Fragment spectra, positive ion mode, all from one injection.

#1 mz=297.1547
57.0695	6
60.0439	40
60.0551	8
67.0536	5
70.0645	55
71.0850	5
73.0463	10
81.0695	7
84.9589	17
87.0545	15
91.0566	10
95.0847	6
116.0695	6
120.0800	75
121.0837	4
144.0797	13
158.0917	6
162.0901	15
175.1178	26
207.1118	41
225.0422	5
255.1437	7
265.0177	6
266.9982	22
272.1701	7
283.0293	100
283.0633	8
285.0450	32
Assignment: By mass alone: 158.0917 C6H12N3O2+, 144.0797 C10H10N+, 120.0800 C8H10N+, 116.0695 C5H10NO2+, 95.0847 C7H11+, 87.0545 C3H7N2O+, 81.0695 C6H9+, 71.0850 C5H11+, 70.0645 C4H8N+, 60.0439 C2H6NO+, 57.0695 C4H9+. No confident formula. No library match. Observed at 6.3 min.

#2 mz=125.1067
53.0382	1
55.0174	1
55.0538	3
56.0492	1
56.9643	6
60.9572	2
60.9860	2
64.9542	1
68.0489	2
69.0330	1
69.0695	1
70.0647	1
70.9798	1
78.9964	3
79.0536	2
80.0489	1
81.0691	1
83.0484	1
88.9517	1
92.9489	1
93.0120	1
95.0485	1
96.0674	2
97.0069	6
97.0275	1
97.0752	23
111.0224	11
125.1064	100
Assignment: Tentative composition C7H13N2+. Possibly formed in the source. Observed at 6.3 min.
Annotated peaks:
- 55.0538: C4H7+ loss of C3H6N2
- 68.0489: C4H6N+ loss of C3H7N
- 79.0536: C6H7+ loss of CH6N2
- 80.0489: C5H6N+ loss of C2H7N
- 97.0752: C5H9N2+ loss of C2H4
- 125.1064: precursor

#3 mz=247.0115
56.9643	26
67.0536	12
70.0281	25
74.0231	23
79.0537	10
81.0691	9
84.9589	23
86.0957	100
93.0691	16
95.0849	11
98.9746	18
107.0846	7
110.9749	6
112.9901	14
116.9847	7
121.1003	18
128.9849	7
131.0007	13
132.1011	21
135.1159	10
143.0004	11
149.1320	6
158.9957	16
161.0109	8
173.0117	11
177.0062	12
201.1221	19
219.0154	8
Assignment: Likely calcium adduct ion: CaC7H11O7+. Observed at 6.4 min.

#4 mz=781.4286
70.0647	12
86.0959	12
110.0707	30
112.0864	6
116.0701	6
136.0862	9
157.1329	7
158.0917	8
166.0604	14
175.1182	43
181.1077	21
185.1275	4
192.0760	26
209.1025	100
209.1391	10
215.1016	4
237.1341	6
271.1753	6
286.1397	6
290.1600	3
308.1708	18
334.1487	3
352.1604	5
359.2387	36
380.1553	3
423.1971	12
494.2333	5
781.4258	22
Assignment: By mass alone: 158.0917 C6H12N3O2+, 157.1329 C8H17N2O+, 136.0862 C7H10N3+, 116.0701 C5H10NO2+, 112.0864 C5H10N3+, 110.0707 C5H8N3+, 86.0959 C5H12N+, 70.0647 C4H8N+. No confident formula. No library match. Observed at 6.6 min.

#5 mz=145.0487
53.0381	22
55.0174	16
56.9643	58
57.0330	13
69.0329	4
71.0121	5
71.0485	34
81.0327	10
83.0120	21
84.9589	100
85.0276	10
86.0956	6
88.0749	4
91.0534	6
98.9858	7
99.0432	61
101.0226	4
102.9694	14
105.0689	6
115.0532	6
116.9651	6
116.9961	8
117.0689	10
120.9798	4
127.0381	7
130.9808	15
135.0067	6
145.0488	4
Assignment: The ion is C6H9O4+. Observed at 6.4 min.
Annotated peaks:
- 53.0381: C4H5+ loss of C2H4O4
- 55.0174: C3H3O+ loss of C3H6O3
- 57.0330: C3H5O+ loss of C3H4O3
- 69.0329: C4H5O+ loss of C2H4O3
- 71.0121: C3H3O2+ loss of C3H6O2
- 71.0485: C4H7O+ loss of C2H2O3
- 81.0327: C5H5O+ loss of CH2O2 + H2O
- 83.0120: C4H3O2+ loss of C2H6O2
- 85.0276: C4H5O2+ loss of C2H4O2
- 99.0432: C5H7O2+ loss of CH2O2
- 101.0226: C4H5O3+ loss of C2H4O
- 127.0381: C6H7O3+ loss of H2O
- 145.0488: precursor

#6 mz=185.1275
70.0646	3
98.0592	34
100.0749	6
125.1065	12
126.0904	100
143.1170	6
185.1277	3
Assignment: Likely N-[3-(2-oxopyrrolidin-1-yl)propyl]acetamide, CC(=O)NCCCN1CCCC1=O (C9H16N2O2, [M+H]+). Likely class: Pyrrolidines. Observed at 6.3 min.
Candidates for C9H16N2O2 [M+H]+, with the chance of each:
- N-[3-(2-oxopyrrolidin-1-yl)propyl]acetamide, CC(=O)NCCCN1CCCC1=O 78%
- not listed 22%
Annotated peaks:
- 98.0592: C5H8NO+ loss of C4H9NO
- 100.0749: C5H10NO+ loss of C4H7NO
- 125.1065: C7H13N2+ loss of C2H4O2
- 126.0904: C7H12NO+ (*CCCN1CCCC1=O)
- 143.1170: C7H15N2O+ loss of C2H2O
- 185.1277: precursor

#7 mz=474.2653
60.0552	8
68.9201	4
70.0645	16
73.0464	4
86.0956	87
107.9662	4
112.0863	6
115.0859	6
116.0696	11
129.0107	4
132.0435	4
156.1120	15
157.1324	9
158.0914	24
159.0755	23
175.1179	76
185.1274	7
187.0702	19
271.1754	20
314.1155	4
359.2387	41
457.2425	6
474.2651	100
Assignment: By mass alone: 159.0755 C6H11N2O3+, 158.0914 C6H12N3O2+, 157.1324 C8H17N2O+, 156.1120 C7H14N3O+, 116.0696 C5H10NO2+, 115.0859 C5H11N2O+, 112.0863 C5H10N3+, 86.0956 C5H12N+, 70.0645 C4H8N+. Ranked ion formulas (unconfirmed): C19H36N7O7+, score 0.24. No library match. Observed at 6.5 min.

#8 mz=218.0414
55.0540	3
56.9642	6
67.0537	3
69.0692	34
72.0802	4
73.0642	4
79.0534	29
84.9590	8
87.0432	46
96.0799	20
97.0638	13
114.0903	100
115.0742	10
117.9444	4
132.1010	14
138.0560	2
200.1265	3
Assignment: The ion is C9H9NNaO4+. This ion alone may not settle the call. Much of the strong signal is not assigned to this ion. Observed at 6.3 min.

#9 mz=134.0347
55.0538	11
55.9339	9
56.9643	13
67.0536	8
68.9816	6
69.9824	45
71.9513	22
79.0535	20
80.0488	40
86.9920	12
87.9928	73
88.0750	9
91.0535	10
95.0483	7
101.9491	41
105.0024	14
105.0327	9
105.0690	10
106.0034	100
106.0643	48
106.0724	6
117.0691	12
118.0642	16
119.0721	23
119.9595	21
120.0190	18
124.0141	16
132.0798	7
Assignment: Neutral losses: C2H4 to 106.0034, C2H6O to 87.9928. By mass alone: 95.0483 C6H7O+, 79.0535 C6H7+, 67.0536 C5H7+, 55.0538 C4H7+. No confident formula. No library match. Observed at 6.4 min.

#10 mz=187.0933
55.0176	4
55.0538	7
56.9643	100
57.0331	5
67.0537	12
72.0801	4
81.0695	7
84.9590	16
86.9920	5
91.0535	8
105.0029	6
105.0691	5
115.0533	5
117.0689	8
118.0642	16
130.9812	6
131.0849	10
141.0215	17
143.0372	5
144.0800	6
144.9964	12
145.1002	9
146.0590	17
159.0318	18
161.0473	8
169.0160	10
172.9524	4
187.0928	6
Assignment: By mass alone: 118.0642 C8H8N+. No confident formula. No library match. Observed at 6.5 min.

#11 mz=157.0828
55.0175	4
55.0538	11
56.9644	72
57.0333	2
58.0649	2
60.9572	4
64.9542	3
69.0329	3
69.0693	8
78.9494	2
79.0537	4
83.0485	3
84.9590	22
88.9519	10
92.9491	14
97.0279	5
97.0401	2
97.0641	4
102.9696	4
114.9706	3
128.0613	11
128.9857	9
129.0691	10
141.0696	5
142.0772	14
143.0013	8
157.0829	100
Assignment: Tentative composition C6H14NaO3+. Much of the strong signal is not assigned to this ion. Observed at 6.4 min.

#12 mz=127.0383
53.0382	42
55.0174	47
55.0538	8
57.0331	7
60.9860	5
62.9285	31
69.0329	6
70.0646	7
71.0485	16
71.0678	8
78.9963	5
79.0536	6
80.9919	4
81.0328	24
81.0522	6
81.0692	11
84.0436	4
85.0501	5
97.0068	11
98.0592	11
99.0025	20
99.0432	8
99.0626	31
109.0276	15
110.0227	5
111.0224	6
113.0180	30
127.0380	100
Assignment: Neutral losses: H2O to 109.0276, CO to 99.0432, CH2O2 to 81.0328, C2H2O3 to 53.0382. By mass alone: 109.0276 C6H5O2+, 99.0432 C5H7O2+, 81.0328 C5H5O+, 79.0536 C6H7+, 71.0485 C4H7O+, 69.0329 C4H5O+, 57.0331 C3H5O+, 55.0538 C4H7+, 55.0174 C3H3O+, 53.0382 C4H5+. No confident formula. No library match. Observed at 6.3 min.

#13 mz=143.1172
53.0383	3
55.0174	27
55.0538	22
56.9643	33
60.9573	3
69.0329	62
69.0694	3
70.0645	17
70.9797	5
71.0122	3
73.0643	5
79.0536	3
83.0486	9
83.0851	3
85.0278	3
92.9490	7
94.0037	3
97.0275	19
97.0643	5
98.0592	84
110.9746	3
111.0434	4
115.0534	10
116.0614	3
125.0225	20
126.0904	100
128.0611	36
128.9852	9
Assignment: Tentatively 1-(3-aminopropyl)pyrrolidin-2-one, NCCCN1CCCC1=O (C7H14N2O, [M+H]+). Observed at 6.3 min.
Candidates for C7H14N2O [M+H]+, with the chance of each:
- 1-(3-aminopropyl)pyrrolidin-2-one, NCCCN1CCCC1=O 64%
- not listed 36%
Annotated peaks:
- 55.0174: C3H3O+ loss of C4H12N2
- 55.0538: C4H7+ loss of C3H8N2O
- 69.0329: C4H5O+ loss of C3H10N2
- 70.0645: C4H8N+ loss of C3H7NO
- 73.0643: C4H9O+ loss of C3H6N2
- 83.0486: C5H7O+ loss of C2H8N2
- 97.0643: C6H9O+ loss of CH6N2
- 98.0592: C5H8NO+ loss of C2H7N
- 126.0904: C7H12NO+ loss of NH3

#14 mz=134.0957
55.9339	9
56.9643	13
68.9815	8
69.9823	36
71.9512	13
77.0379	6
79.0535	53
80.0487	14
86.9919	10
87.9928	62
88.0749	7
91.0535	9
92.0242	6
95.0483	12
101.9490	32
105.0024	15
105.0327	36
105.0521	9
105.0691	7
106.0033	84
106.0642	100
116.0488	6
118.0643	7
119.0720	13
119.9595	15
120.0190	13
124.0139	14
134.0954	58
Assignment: The ion is C9H12N+. Observed at 6.4 min.

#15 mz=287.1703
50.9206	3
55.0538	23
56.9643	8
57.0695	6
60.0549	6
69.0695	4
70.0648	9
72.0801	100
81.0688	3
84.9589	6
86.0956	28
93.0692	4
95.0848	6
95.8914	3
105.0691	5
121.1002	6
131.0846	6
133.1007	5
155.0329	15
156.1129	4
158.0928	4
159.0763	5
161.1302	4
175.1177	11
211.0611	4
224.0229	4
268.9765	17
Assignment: By mass alone: 131.0846 C10H11+, 121.1002 C9H13+, 86.0956 C5H12N+, 72.0801 C4H10N+, 70.0648 C4H8N+, 57.0695 C4H9+, 55.0538 C4H7+. Ranked ion formulas (unconfirmed): C12H23N4O4+, score 0.34. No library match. Observed at 6.5 min.

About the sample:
Organism: Homo sapiens
MS platform: Orbitrap Fusion Lumos
Group: suite 3 material B
Material: plasma (NIST RM 8231 suite)
Extract: cold ethanol protein precipitation
Method: C18 HSS T3, positive mode
Project: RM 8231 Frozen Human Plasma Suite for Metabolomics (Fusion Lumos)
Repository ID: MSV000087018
